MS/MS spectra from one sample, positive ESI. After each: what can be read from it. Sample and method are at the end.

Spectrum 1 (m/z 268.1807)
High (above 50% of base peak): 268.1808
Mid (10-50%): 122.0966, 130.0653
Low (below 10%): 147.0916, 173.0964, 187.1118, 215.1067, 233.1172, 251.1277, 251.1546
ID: C17H22N3+; most likely C17H21N3 as [M+H]+. No structure assigned. This scan alone may not settle the call. tR 6.6 min.
Annotated peaks: m/z 122.0966 C8H12N+ | m/z 130.0653 C9H8N+ | m/z 147.0916 C9H11N2+ | m/z 251.1546 C17H19N2+ loss of NH3 | m/z 268.1808 C17H22N3+ precursor

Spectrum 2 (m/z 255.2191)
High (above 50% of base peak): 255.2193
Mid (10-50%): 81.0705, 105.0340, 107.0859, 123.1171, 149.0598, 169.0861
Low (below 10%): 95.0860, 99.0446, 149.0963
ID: Unknown. tR 6.0 min.

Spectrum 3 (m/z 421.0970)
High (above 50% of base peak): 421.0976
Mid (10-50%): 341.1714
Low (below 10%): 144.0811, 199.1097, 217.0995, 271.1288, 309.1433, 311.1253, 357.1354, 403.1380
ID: Fragments with one fitting formula: 144.0811 C10H10N+. tR 4.1 min.

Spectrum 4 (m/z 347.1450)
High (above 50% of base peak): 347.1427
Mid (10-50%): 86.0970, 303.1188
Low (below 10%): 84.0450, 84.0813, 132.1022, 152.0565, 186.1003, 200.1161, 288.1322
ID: Fragments with one fitting formula: 132.1022 C6H14NO2+, 86.0970 C5H12N+, 84.0813 C5H10N+. Ranked ion formulas (unconfirmed): C14H23N2O8+ 0.42. tR 0.9 min.

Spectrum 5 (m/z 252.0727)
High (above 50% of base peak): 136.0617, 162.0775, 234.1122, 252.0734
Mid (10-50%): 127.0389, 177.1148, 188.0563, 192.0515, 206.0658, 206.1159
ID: Best ion formula, uncertain: C9H10N5O4+. This spectrum alone may not be enough to confirm it. tR 0.9 min.

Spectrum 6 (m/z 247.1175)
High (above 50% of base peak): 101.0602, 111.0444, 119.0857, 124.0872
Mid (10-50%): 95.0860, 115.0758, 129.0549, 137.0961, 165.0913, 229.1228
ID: Best ion formula, uncertain: C11H19O6+. tR 7.0 min.
Annotated peaks: m/z 95.0860 C7H11+ | m/z 101.0602 C5H9O2+ | m/z 111.0444 C6H7O2+ | m/z 115.0758 C6H11O2+ | m/z 119.0857 C9H11+ | m/z 129.0549 C6H9O3+ | m/z 137.0961 C9H13O+ | m/z 165.0913 C10H13O2+ loss of CH6O4

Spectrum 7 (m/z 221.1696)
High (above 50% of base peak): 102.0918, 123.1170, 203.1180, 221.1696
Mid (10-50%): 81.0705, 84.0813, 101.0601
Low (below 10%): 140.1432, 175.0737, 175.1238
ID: Fragments with one fitting formula: 102.0918 C5H12NO+. tR 3.0 min.

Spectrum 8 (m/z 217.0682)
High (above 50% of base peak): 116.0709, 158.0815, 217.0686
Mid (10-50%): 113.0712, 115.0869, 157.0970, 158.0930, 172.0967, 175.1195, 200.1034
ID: Fragments with one fitting formula: 113.0712 C5H9N2O+. tR 0.8 min.

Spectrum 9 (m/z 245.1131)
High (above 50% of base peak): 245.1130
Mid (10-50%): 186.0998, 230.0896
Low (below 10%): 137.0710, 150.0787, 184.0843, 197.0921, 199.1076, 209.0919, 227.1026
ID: Likely Palythine, COC1=C(NCC(=O)O)CC(O)(CO)CC1=N (C10H16N2O5, [M+H]+). Class: Carboxylic acids and derivatives. tR 0.8 min.
Annotated peaks: m/z 137.0710 C7H9N2O+ | m/z 197.0921 C9H13N2O3+ loss of CH4O2 | m/z 199.1076 C9H15N2O3+ loss of CH2O2 | m/z 209.0919 C10H13N2O3+ loss of 2 H2O | m/z 227.1026 C10H15N2O4+ loss of H2O | m/z 230.0896 C9H14N2O5+• | m/z 245.1130 C10H17N2O5+ precursor
Candidates for C10H16N2O5 [M+H]+, with the chance of each: Palythine, COC1=C(NCC(=O)O)CC(O)(CO)CC1=N 0.79 | not listed 0.21

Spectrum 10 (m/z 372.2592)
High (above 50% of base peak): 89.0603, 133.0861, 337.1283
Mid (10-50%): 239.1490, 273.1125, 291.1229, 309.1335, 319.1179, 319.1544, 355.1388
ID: C16H38NO8+; most likely C16H34O8 as [M+NH4]+. No structure assigned. Much of the strong signal is not assigned to this ion. tR 4.2 min.

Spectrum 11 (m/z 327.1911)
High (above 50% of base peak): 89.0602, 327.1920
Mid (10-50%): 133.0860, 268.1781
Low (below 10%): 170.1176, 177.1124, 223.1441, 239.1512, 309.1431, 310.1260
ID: Ranked ion formulas (unconfirmed): C16H27N2O5+ 0.55. If right, neutral C16H26N2O5, [M+H]+. Under C16H27N2O5+: fragment formulas: 223.1441 C12H19N2O2+, 177.1124 C8H17O4+, 170.1176 C9H16NO2+, 133.0860 C6H13O3+, 89.0602 C4H9O2+. tR 3.2 min.

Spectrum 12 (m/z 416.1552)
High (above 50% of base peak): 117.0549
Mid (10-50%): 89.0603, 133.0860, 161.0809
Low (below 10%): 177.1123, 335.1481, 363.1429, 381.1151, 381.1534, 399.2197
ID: C18H26NO10+; most likely C18H22O10 as [M+NH4]+. No structure assigned. tR 4.4 min.
Annotated peaks: m/z 89.0603 C4H9O2+ | m/z 117.0549 C5H9O3+ | m/z 133.0860 C6H13O3+ | m/z 161.0809 C7H13O4+ | m/z 177.1123 C8H17O4+

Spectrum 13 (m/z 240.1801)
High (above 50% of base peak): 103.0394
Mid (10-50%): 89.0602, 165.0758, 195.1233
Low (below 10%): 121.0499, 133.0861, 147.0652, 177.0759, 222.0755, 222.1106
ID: C10H26NO5+; most likely C10H22O5 as [M+NH4]+. No structure assigned. tR 1.8 min.
Annotated peaks: m/z 89.0602 C4H9O2+ | m/z 103.0394 C4H7O3+ | m/z 121.0499 C4H9O4+ | m/z 195.1233 C8H19O5+ loss of C2H7N

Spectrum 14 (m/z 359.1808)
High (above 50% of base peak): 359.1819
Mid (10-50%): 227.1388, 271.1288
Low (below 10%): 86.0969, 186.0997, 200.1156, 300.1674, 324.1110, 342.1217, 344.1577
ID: Best ion formula, uncertain: C16H27N2O7+. This scan alone may not settle the call. tR 2.0 min.
Annotated peaks: m/z 86.0969 C5H12N+ | m/z 227.1388 C11H19N2O3+ | m/z 271.1288 C12H19N2O5+ loss of C4H8O2 | m/z 300.1674 C14H24N2O5+• | m/z 344.1577 C15H24N2O7+• | m/z 359.1819 C16H27N2O7+ precursor

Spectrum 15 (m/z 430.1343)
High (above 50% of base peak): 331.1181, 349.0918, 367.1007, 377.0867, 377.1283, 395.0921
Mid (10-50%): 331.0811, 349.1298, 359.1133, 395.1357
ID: C18H24NO11+; most likely C18H20O11 as [M+NH4]+. No structure assigned. tR 2.3 min.
Annotated peaks: m/z 331.0811 C17H15O7+ loss of CH9NO4 | m/z 349.0918 C17H17O8+ loss of CH7NO3 | m/z 377.0867 C18H17O9+ loss of 2 H2O + NH3

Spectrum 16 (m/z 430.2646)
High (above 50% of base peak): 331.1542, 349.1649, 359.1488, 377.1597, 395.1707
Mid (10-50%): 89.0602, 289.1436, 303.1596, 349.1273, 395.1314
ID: Fragments with one fitting formula: 89.0602 C4H9O2+. tR 5.3 min.

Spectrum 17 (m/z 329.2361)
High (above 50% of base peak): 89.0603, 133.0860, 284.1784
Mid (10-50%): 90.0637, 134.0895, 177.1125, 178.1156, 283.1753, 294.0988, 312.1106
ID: Losses from the precursor: C2H7N to 284.1784. Fragments with one fitting formula: 89.0603 C4H9O2+. tR 2.9 min.

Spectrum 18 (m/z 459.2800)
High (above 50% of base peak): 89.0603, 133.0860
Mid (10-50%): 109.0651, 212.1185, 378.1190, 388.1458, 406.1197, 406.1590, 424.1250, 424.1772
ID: Likely decaethylene glycol, OCCOCCOCCOCCOCCOCCOCCOCCOCCOCCO (C20H42O11, [M+H]+). tR 4.1 min.
Annotated peaks: m/z 89.0603 C4H9O2+ | m/z 109.0651 C7H9O+ | m/z 133.0860 C6H13O3+
Candidates for C20H42O11 [M+H]+, with the chance of each: decaethylene glycol, OCCOCCOCCOCCOCCOCCOCCOCCOCCOCCO 0.83 | not listed 0.17

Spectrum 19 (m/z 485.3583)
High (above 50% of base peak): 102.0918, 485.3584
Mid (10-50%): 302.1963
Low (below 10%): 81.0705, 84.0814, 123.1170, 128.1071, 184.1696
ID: Likely CC1(C)CC(OC(=O)CCC(=O)OC2CC(C)(C)N(CCO)C(C)(C)C2)CC(C)(C)N1CCO (C26H48N2O6, [M+H]+). tR 2.8 min.
Annotated peaks: m/z 84.0814 C5H10N+ tetrahydropyridinium (piperidine type) | m/z 102.0918 C5H12NO+ | m/z 123.1170 C9H15+ | m/z 128.1071 C7H14NO+ | m/z 184.1696 C11H22NO+ | m/z 302.1963 C15H28NO5+ | m/z 485.3584 C26H49N2O6+ precursor
Candidates for C26H48N2O6 [M+H]+, with the chance of each: CC1(C)CC(OC(=O)CCC(=O)OC2CC(C)(C)N(CCO)C(C)(C)C2)CC(C)(C)N1CCO 0.72 | CCON1C(C)(C)CC(OC(=O)CCC(=O)OC2CC(C)(C)N(OCC)C(C)(C)C2)CC1(C)C 0.04 | not listed 0.24

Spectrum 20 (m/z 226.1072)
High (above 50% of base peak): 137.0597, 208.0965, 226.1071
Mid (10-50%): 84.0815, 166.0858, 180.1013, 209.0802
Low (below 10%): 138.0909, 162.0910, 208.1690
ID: C11H16NO4+; most likely C11H15NO4 as [M+H]+. No structure assigned. tR 3.1 min.
Annotated peaks: m/z 84.0815 C5H10N+ | m/z 137.0597 C8H9O2+ loss of C3H7NO2 | m/z 138.0909 C8H12NO+ loss of C3H4O3 | m/z 162.0910 C10H12NO+ loss of CH2O2 + H2O | m/z 166.0858 C9H12NO2+ loss of C2H4O2 | m/z 180.1013 C10H14NO2+ loss of CH2O2 | m/z 208.0965 C11H14NO3+ loss of H2O | m/z 209.0802 C11H13O4+ loss of NH3 | m/z 226.1071 C11H16NO4+ precursor

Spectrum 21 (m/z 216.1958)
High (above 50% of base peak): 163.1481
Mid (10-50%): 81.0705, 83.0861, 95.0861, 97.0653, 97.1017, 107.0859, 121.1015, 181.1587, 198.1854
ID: C12H26NO2+; most likely C12H25NO2 as [M+H]+. No structure assigned. tR 6.8 min.
Annotated peaks: m/z 81.0705 C6H9+ | m/z 83.0861 C6H11+ | m/z 95.0861 C7H11+ | m/z 97.0653 C6H9O+ | m/z 97.1017 C7H13+ | m/z 107.0859 C8H11+ | m/z 121.1015 C9H13+ loss of C3H13NO2 | m/z 163.1481 C12H19+ loss of 2 H2O + NH3 | m/z 181.1587 C12H21O+ loss of H2O + NH3 | m/z 198.1854 C12H24NO+ loss of H2O
Candidates for C12H25NO2 [M+H]+, with the chance of each: 12-hydroxydodecanamide, NC(=O)CCCCCCCCCCCO 0.16 | 12-Aminododecanoic acid, NCCCCCCCCCCCC(=O)O 0.04 | not listed 0.80

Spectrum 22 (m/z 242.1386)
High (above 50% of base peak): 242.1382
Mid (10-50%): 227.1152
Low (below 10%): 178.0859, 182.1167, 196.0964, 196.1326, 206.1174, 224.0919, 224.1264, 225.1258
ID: C12H20NO4+; most likely C12H19NO4 as [M+H]+. No structure assigned. tR 2.4 min.
Annotated peaks: m/z 178.0859 C10H12NO2+ loss of C2H8O2 | m/z 196.0964 C10H14NO3+ loss of C2H6O | m/z 196.1326 C11H18NO2+ loss of CH2O2 | m/z 206.1174 C12H16NO2+ loss of 2 H2O | m/z 227.1152 C11H17NO4+• | m/z 242.1382 C12H20NO4+ precursor

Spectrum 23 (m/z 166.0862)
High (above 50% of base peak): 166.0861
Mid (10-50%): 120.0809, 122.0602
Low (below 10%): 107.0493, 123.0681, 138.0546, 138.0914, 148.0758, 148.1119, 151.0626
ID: C9H12NO2+; most likely C9H11NO2 as [M+H]+. No structure assigned. tR 2.1 min.
Annotated peaks: m/z 107.0493 C7H7O+ loss of C2H5NO | m/z 120.0809 C8H10N+ loss of CH2O2 | m/z 122.0602 C7H8NO+ loss of C2H4O | m/z 123.0681 C7H9NO+• | m/z 138.0546 C7H8NO2+ loss of C2H4 | m/z 138.0914 C8H12NO+ loss of CO | m/z 148.0758 C9H10NO+ loss of H2O | m/z 151.0626 C8H9NO2+• | m/z 166.0861 C9H12NO2+ precursor
Candidates for C9H11NO2 [M+H]+, with the chance of each: Phenylalanine, NC(Cc1ccccc1)C(=O)O 0.12 | 1-(4-aminophenyl)-1-hydroxypropan-2-one, CC(=O)C(O)c1ccc(N)cc1 0.04 | not listed 0.84

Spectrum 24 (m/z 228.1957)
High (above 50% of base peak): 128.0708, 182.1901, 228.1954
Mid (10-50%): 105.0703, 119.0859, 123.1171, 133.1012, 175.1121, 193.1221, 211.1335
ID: C13H26NO2+; most likely C13H25NO2 as [M+H]+. No structure assigned. tR 6.1 min.
Annotated peaks: m/z 105.0703 C8H9+ | m/z 119.0859 C9H11+ | m/z 123.1171 C9H15+ | m/z 128.0708 C6H10NO2+ | m/z 133.1012 C10H13+ loss of C3H13NO2 | m/z 182.1901 C12H24N+ loss of CH2O2 | m/z 228.1954 C13H26NO2+ precursor

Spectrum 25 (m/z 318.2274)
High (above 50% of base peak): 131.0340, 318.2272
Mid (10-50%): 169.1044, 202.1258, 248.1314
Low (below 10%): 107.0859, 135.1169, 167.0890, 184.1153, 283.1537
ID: Best ion formula, uncertain: C16H32NO5+. Another ion of the same compound would help confirm this. tR 6.1 min.
Annotated peaks: m/z 107.0859 C8H11+ | m/z 131.0340 C5H7O4+ | m/z 135.1169 C10H15+ | m/z 318.2272 C16H32NO5+ precursor

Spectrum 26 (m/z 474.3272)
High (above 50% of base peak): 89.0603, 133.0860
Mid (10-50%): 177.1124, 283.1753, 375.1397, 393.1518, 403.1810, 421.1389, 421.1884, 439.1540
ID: Best ion formula, uncertain: C21H48NO10+. tR 5.2 min.
Annotated peaks: m/z 89.0603 C4H9O2+ | m/z 133.0860 C6H13O3+ | m/z 177.1124 C8H17O4+ | m/z 283.1753 C12H27O7+

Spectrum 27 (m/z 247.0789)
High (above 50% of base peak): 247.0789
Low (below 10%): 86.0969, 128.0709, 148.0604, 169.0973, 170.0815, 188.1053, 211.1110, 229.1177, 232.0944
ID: Fragments with one fitting formula: 170.0815 C8H12NO3+, 128.0709 C6H10NO2+. tR 0.7 min.

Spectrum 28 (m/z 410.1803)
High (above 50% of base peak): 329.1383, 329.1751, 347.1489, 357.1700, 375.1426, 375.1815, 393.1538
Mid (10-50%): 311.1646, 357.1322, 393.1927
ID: C20H28NO8+; most likely C20H24O8 as [M+NH4]+. No structure assigned. tR 6.1 min.
Annotated peaks: m/z 329.1383 C19H21O5+ loss of CH7NO3 | m/z 347.1489 C19H23O6+ loss of CH5NO2 | m/z 393.1538 C20H25O8+ loss of NH3

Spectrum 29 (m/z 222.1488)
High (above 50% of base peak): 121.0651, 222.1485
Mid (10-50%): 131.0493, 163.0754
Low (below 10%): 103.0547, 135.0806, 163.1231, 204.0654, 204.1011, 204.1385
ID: [M]+ of C13H20NO2; best candidate, uncertain: [(2S)-1-methoxy-1-oxo-3-phenylpropan-2-yl]-trimethylazanium, COC(=O)C(Cc1ccccc1)[N+](C)(C)C. tR 3.9 min.
Annotated peaks: m/z 103.0547 C8H7+ | m/z 121.0651 C8H9O+ | m/z 135.0806 C9H11O+ loss of C4H9NO | m/z 163.0754 C10H11O2+ loss of C3H9N | m/z 204.1385 C13H18NO+ loss of H2O | m/z 222.1485 C13H20NO2+ precursor
Candidates for C13H20NO2 [M]+, with the chance of each: [(2S)-1-methoxy-1-oxo-3-phenylpropan-2-yl]-trimethylazanium, COC(=O)C(Cc1ccccc1)[N+](C)(C)C 0.68 | not listed 0.32

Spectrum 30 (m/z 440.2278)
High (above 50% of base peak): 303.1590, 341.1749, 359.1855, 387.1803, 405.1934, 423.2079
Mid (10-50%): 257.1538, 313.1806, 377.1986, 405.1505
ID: C22H34NO8+; most likely C22H30O8 as [M+NH4]+. No structure assigned. tR 6.8 min.
Annotated peaks: m/z 257.1538 C17H21O2+ | m/z 303.1590 C18H23O4+ | m/z 313.1806 C20H25O3+ | m/z 341.1749 C21H25O4+ loss of CH9NO4 | m/z 359.1855 C21H27O5+ loss of CH7NO3 | m/z 387.1803 C22H27O6+ loss of 2 H2O + NH3

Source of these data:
Source given for the study: environmental samples
Acquired on: Q Exactive
Sample: extract: solid phase extraction (PPL), methanol elution; material: seawater dissolved organic matter; setting: nearshore; method: C18 reverse phase, Q Exactive; depth (m): 11
Study: DOM samples from Aruba 2019
Repository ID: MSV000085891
